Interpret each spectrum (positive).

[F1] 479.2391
**Small peaks (≤ 10 %)** 85.029 130.065 172.075 184.076 187.086 [C11H11N2O+] 188.070 201.103 243.113 [C14H15N2O2+] 267.149 359.195 405.201
**Mid-size peaks (10–50 %)** 159.092 [C10H11N2+] 244.096 [C14H14NO3+] 257.164 [C16H21N2O+] 261.124 [C14H17N2O3+] 285.159 [C17H21N2O2+] 299.175 [C18H23N2O2+]
**Big peaks (> 50 %)** 202.086 [C12H12NO2+] 219.113 [C12H15N2O2+] 317.186 [C18H25N2O3+]
ID: Tentative composition C24H35N2O8+. Observed at 347 s.

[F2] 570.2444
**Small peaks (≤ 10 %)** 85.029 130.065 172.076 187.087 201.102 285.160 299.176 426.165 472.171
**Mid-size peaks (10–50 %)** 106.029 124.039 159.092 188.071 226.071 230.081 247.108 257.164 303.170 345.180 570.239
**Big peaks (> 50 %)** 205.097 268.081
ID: Candidate ion formulas, none certain: C29H36N3O9+ 0.58. The first would be C29H35N3O9 as [M+H]+. If C29H36N3O9+: assigned ions: 472.171 C23H26N3O8+, 426.165 C22H24N3O6+, 345.180 C19H25N2O4+, 303.170 C17H23N2O3+, 299.176 C18H23N2O2+, 285.160 C17H21N2O2+, 268.081 C12H14NO6+, 257.164 C16H21N2O+, 247.108 C13H15N2O3+, 230.081 C13H12NO3+, 226.071 C10H12NO5+, 205.097 C11H13N2O2+, 201.102 C12H13N2O+, 188.071 C11H10NO2+, 187.087 C11H11N2O+, 172.076 C11H10NO+, 159.092 C10H11N2+, 130.065 C9H8N+, 124.039 C6H6NO2+, 106.029 C6H4NO+, 85.029 C4H5O2+. Observed at 349 s.

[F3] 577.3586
**Mid-size peaks (10–50 %)** 69.071 [C5H9+] 83.086 [C6H11+] 97.029 [C5H5O2+] 97.101 [C7H13+] 109.029 [C6H5O2+] 111.117 [C8H15+] 123.117 [C9H15+] 137.132 [C10H17+] 145.049 [C6H9O4+] 149.132 [C11H17+] 165.164 [C12H21+] 231.050 [C9H11O7+] 275.273 [C20H35+] 311.294 [C20H39O2+]
**Big peaks (> 50 %)** 81.070 [C6H9+] 85.029 [C4H5O2+] 95.086 [C7H11+] 105.019 [C3H5O4+] 109.102 [C8H13+] 127.039 [C6H7O3+] 151.148 [C11H19+] 293.284 [C20H37O+]
ID: Tentative composition C29H53O11+. This ion alone may not settle the call. Observed at 356 s.

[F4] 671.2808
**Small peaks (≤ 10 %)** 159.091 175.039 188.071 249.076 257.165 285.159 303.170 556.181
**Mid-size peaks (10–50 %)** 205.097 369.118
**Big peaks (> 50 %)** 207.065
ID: Candidate ion formulas, none certain: C34H43N2O12+ 0.19. Observed at 361 s.

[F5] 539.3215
**Mid-size peaks (10–50 %)** 69.034 [C4H5O+] 69.071 [C5H9+] 81.034 [C5H5O+] 81.070 [C6H9+] 95.086 [C7H11+] 97.029 [C5H5O2+] 99.044 [C5H7O2+] 105.019 [C3H5O4+] 109.029 [C6H5O2+] 109.101 [C8H13+] 121.101 [C9H13+] 123.117 [C9H15+] 135.117 [C10H15+] 145.050 [C6H9O4+] 149.132 [C11H17+] 159.029 [C6H7O5+] 231.050 [C9H11O7+] 273.257 [C20H33+] 291.268 [C20H35O+] 498.229
**Big peaks (> 50 %)** 85.029 [C4H5O2+] 127.039 [C6H7O3+]
ID: Tentative composition C29H47O9+. Observed at 362 s.

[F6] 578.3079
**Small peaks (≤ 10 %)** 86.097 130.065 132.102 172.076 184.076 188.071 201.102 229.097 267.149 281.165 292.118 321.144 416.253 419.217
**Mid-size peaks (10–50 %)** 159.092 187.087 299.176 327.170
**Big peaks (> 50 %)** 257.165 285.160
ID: By mass alone: 159.092 C10H11N2+, 130.065 C9H8N+. Possible markers: 159.092 (tryptophan immonium). Candidate ion formulas, none certain: C29H44N3O9+ 0.11. Observed at 369 s.

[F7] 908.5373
**Small peaks (≤ 10 %)** 97.029 110.060 128.071 130.086 [C6H12NO2+] 238.107 254.103 [C12H16NO5+] 256.118 [C12H18NO5+] 272.114 358.148 [C16H24NO8+] 370.149 388.161 432.090 468.171 [C18H30NO13+]
**Mid-size peaks (10–50 %)** 70.066 [C4H8N+] 908.536 [precursor]
**Big peaks (> 50 %)** 274.128 [C12H20NO6+] 432.150 [C18H26NO11+] 450.160 [C18H28NO12+]
ID: Tentative composition C48H78NO15+. Observed at 374 s.

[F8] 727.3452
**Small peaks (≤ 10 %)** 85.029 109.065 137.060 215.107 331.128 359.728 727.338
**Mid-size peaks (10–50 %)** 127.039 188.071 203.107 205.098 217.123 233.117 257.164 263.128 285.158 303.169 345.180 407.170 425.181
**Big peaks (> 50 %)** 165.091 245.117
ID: By mass alone: 127.039 C6H7O3+, 109.065 C7H9O+, 85.029 C4H5O2+. Observed at 380 s.

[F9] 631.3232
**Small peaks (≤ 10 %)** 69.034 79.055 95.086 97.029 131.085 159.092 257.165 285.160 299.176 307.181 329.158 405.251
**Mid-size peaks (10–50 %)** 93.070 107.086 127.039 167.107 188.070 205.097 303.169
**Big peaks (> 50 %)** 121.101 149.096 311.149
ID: By mass alone: 159.092 C10H11N2+, 149.096 C10H13O+, 131.085 C10H11+, 127.039 C6H7O3+, 121.101 C9H13+, 107.086 C8H11+, 93.070 C7H9+, 69.034 C4H5O+. Candidate ion formulas, none certain: C33H47N2O10+ 0.09. Observed at 384 s.

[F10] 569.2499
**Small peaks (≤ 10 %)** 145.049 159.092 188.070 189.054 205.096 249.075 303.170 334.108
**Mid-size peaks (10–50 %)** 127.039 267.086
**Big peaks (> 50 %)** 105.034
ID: By mass alone: 127.039 C6H7O3+. Candidate ion formulas, none certain: C30H37N2O9+ 0.10. Observed at 392 s.

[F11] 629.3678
**Small peaks (≤ 10 %)** 199.148 [C15H19+] 313.217 [C21H29O2+]
**Mid-size peaks (10–50 %)** 95.086 [C7H11+] 109.102 [C8H13+] 149.133 [C11H17+] 159.029 [C6H7O5+] 173.133 [C13H17+] 187.148 [C14H19+] 189.164 [C14H21+] 201.164 [C15H21+] 247.169 [C16H23O2+] 259.168 [C17H23O2+] 273.185 [C18H25O2+] 285.185 [C19H25O2+] 287.200 [C19H27O2+] 299.200 [C20H27O2+] 341.247 [C23H33O2+] 395.296 [C27H39O2+] 407.331 [C29H43O+] 453.336 [C30H45O3+] 611.358 [C36H51O8+]
**Big peaks (> 50 %)** 435.326 [C30H43O2+]
ID: Tentative composition C36H53O9+. Observed at 394 s.

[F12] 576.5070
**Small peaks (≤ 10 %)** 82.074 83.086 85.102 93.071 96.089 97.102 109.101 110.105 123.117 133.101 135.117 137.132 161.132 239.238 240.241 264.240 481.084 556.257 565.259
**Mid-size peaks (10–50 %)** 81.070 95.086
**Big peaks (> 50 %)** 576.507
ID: By mass alone: 161.132 C12H17+, 137.132 C10H17+, 135.117 C10H15+, 133.101 C10H13+, 123.117 C9H15+, 109.101 C8H13+, 97.102 C7H13+, 95.086 C7H11+, 93.071 C7H9+, 85.102 C6H13+, 83.086 C6H11+, 81.070 C6H9+. Observed at 399 s.

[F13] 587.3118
**Small peaks (≤ 10 %)** 115.092 135.080 [C9H11O+] 257.045 [C14H9O5+] 286.046 287.055 [C15H11O6+] 291.797 302.042 350.175 369.171 [C22H25O5+] 528.238 [C32H34NO6+]
**Mid-size peaks (10–50 %)** 60.082 [C3H10N+] 130.065 [C9H8N+]
**Big peaks (> 50 %)** 191.107 [C12H15O2+] 500.243 [C31H34NO5+]
ID: Tentative composition C35H43N2O6+. Observed at 414 s.

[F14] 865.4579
**Mid-size peaks (10–50 %)** 85.029 [C4H5O2+] 95.086 [C7H11+] 97.029 [C5H5O2+] 105.019 [C3H5O4+] 109.029 [C6H5O2+] 109.101 [C8H13+] 135.117 [C10H15+] 145.049 [C6H9O4+] 159.029 [C6H7O5+] 177.163 [C13H21+] 189.164 [C14H21+] 203.179 [C15H23+] 215.179 [C16H23+] 217.194 [C16H25+] 219.174 [C15H23O+] 229.195 [C17H25+] 231.050 [C9H11O7+] 247.206 [C17H27O+] 405.350 [C30H45+] 441.373 [C30H49O2+]
**Big peaks (> 50 %)** 127.039 [C6H7O3+] 423.362 [C30H47O+]
ID: Tentative composition C45H69O16+. Observed at 415 s.

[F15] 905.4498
**Small peaks (≤ 10 %)** 119.010 [C5H4NaO2+] 137.021 [C5H6NaO3+] 227.053 271.043 [C9H12NaO8+] 311.072 [C12H16NaO8+] 323.074 341.086 355.063 [C13H16NaO10+] 367.063 403.085 [C14H20NaO12+] 861.462 [C44H70NaO15+]
**Mid-size peaks (10–50 %)** 385.074 [C14H18NaO11+] 429.064 [C15H18NaO13+]
**Big peaks (> 50 %)** 447.074 [C15H20NaO14+] 905.450 [precursor]
ID: Ion C45H70NaO17+, likely [M+Na]+ of C45H70O17; structure open. Observed at 415 s.

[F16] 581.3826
**Small peaks (≤ 10 %)** 107.086 [C8H11+] 121.101 [C9H13+] 133.101 [C10H13+] 149.133 [C11H17+] 161.132 [C12H17+] 163.148 [C12H19+] 175.148 [C13H19+] 187.148 [C14H19+] 191.179 [C14H23+] 215.179 [C16H23+] 227.179 [C17H23+] 269.226 [C20H29+]
**Mid-size peaks (10–50 %)** 95.086 [C7H11+] 109.101 [C8H13+] 177.164 [C13H21+] 189.164 [C14H21+] 201.164 [C15H21+] 203.179 [C15H23+] 217.195 [C16H25+] 229.195 [C17H25+] 405.350 [C30H45+]
**Big peaks (> 50 %)** 581.383 [precursor]
ID: Tentative composition C36H53O6+. Observed at 421 s.

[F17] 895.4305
**Small peaks (≤ 10 %)** 97.029 [C5H5O2+] 149.133 [C11H17+] 159.029 [C6H7O5+] 175.149 [C13H19+] 247.168 [C16H23O2+] 287.200 [C19H27O2+] 407.332 [C29H43O+] 747.635
**Mid-size peaks (10–50 %)** 95.086 [C7H11+] 109.101 [C8H13+] 127.039 [C6H7O3+] 141.018 [C6H5O4+] 145.049 [C6H9O4+] 189.163 [C14H21+] 201.163 [C15H21+] 231.049 [C9H11O7+] 249.060 [C9H13O8+] 259.170 [C17H23O2+] 395.294 [C27H39O2+] 423.325 [C29H43O2+]
**Big peaks (> 50 %)** 435.325 [C30H43O2+] 453.336 [C30H45O3+]
ID: Ion C45H67O18+, likely [M+H]+ of C45H66O18; structure open. Observed at 423 s.

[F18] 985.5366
**Mid-size peaks (10–50 %)** 85.029 [C4H5O2+] 109.101 [C8H13+] 111.044 [C6H7O2+] 127.039 [C6H7O3+] 129.055 [C6H9O3+] 141.018 [C6H5O4+] 159.028 [C6H7O5+] 163.148 [C12H19+] 177.164 [C13H21+] 187.060 [C8H11O5+] 189.164 [C14H21+] 203.179 [C15H23+] 207.174 [C14H23O+] 217.195 [C16H25+] 219.174 [C15H23O+] 221.189 [C15H25O+] 333.118 [C14H21O9+] 405.352 [C30H45+] 599.391
**Big peaks (> 50 %)** 205.070 [C8H13O6+] 423.362 [C30H47O+] 441.372 [C30H49O2+]
ID: [M+H]+ of C50H80O19; a weak lead is CC(=O)OC1CC(C)(C)CC2C3=CCC4C5(C)CCC(OC6OC(C(=O)O)C(O)C(O)C6OC6OC(CO)C(O)C(O)C6OC6OC(C)C(O)C(O)C6O)C(C)(CO)C5CCC4(C)C3(C)CCC12C or something close to it. Observed at 434 s.

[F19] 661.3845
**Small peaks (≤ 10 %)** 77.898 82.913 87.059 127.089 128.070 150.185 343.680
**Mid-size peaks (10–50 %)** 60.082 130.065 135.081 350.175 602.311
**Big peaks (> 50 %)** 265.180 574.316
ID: Mass differences fit C3H9N to 602.311. By mass alone: 135.081 C9H11O+, 130.065 C9H8N+, 60.082 C3H10N+. Possible markers: 130.065 (indole methylene). Candidate ion formulas, none certain: C39H53N2O7+ 0.18. Observed at 440 s.

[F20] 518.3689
**Small peaks (≤ 10 %)** 69.034 97.029 116.108 127.039 145.049 [C6H9O4+] 204.086 222.097 [C8H16NO6+] 262.253 [C18H32N+] 264.144 [C11H22NO6+] 266.248 338.306 [C21H40NO2+] 340.282 424.307 442.315 460.326 [C24H46NO7+]
**Mid-size peaks (10–50 %)** 60.045 [C2H6NO+] 85.029 [C4H5O2+] 102.092 [C5H12NO+] 280.263 [C18H34NO+] 298.274 [C18H36NO2+] 518.369 [precursor]
**Big peaks (> 50 %)** 356.315 [C21H42NO3+]
ID: Tentative composition C27H52NO8+. Observed at 443 s.

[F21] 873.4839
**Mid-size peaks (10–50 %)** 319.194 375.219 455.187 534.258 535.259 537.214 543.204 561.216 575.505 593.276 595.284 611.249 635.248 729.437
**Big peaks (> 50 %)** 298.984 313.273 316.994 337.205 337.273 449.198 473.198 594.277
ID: Unknown. Observed at 512 s.

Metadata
Source: Pueraria montana
Acquired on: Orbitrap Fusion
Setting: botanical garden, adult live plants
Project: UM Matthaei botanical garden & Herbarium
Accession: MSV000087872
